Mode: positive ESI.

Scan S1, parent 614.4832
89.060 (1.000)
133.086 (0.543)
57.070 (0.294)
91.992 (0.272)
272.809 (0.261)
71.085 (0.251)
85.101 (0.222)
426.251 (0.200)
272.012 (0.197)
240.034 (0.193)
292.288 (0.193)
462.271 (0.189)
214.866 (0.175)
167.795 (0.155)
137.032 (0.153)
[M+NH4]+ of C31H64O10; a weak lead is CCCCCCCCCCCCCOCCOCCOCCOCCOCCOCCOCCOCCOCCO or something close to it. Likely class: Organooxygen compounds. RT 6.6 min.
Structure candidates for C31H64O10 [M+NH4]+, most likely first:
  0.39 CCCCCCCCCCCCCOCCOCCOCCOCCOCCOCCOCCOCCOCCO
  0.61 not listed
Assigned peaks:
  57.070: C4H9+
  71.085: C5H11+
  85.101: C6H13+
  89.060: C4H9O2+
  133.086: C6H13O3+

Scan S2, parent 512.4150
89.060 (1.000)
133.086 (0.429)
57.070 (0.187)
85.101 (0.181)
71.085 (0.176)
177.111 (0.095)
[M+NH4]+ of C26H54O8; a weak lead is Dodecylheptaglycol, CCCCCCCCCCCCOCCOCCOCCOCCOCCOCCOCCO or something close to it. RT 6.7 min.
Structure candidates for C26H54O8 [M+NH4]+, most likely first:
  0.39 Dodecylheptaglycol, CCCCCCCCCCCCOCCOCCOCCOCCOCCOCCOCCO
  0.61 not listed
Assigned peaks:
  57.070: C4H9+
  71.085: C5H11+
  85.101: C6H13+
  89.060: C4H9O2+
  133.086: C6H13O3+
  177.111: C8H17O4+

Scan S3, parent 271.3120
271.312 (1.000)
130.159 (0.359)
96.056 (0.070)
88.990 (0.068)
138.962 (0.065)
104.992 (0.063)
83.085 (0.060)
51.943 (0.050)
By mass alone: 130.159 C8H20N+. RT 6.8 min.

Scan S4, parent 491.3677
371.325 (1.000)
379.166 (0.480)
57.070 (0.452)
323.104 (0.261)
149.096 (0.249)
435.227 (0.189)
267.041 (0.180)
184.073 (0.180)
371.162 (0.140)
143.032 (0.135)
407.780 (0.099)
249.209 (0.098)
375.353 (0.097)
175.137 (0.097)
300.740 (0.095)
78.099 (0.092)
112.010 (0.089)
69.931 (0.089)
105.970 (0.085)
By mass alone: 149.096 C10H13O+, 57.070 C4H9+. RT 6.9 min.

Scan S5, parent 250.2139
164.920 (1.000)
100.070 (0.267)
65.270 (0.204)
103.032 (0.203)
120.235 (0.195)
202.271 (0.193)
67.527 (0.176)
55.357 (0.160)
Composition C14H29NNaO+; not identified further. Another ion of the same compound would help confirm this. Much of the strong signal is not assigned to this ion. RT 6.9 min.

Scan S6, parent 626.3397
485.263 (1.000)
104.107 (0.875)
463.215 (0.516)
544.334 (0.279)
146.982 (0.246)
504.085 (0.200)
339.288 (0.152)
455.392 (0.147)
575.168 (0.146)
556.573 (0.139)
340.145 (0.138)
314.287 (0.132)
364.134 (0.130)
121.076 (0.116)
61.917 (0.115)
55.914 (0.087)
By mass alone: 121.076 C7H9N2+, 104.107 C5H14NO+. Possible markers: 104.107 (choline). RT 7.2 min.

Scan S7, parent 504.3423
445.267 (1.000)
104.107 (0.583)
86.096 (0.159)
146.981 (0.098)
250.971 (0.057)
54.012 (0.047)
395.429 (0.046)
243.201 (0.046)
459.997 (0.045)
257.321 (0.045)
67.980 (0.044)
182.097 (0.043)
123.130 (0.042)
A weak lead: LPC O-16:0, C24H52NO6P, [M+Na]+. RT 7.5 min.
Assigned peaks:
  86.096: C5H12N+
  104.107: C5H14NO+
  146.981: C2H5NaO4P+
  445.267: C21H43NaO6P+ (C3H9N lost)

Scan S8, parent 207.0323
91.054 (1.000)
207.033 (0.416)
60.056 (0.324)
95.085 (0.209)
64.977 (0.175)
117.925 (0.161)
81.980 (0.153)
By mass alone: 91.054 C7H7+. Possible markers: 91.054 (benzyl or tropylium). RT 7.7 min.

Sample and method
Species: Homo sapiens
Mass spectrometer: Thermo Q Exactive Orbitrap
Preparation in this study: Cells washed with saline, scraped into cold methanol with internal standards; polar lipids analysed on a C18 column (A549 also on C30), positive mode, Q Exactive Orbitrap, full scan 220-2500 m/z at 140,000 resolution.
Genotype: wild type
Method: reversed phase C18, positive mode
Time: 24 hours
Material: lung cancer cells
Strain: A549
Treatment: 13C3 serine tracer
Dataset: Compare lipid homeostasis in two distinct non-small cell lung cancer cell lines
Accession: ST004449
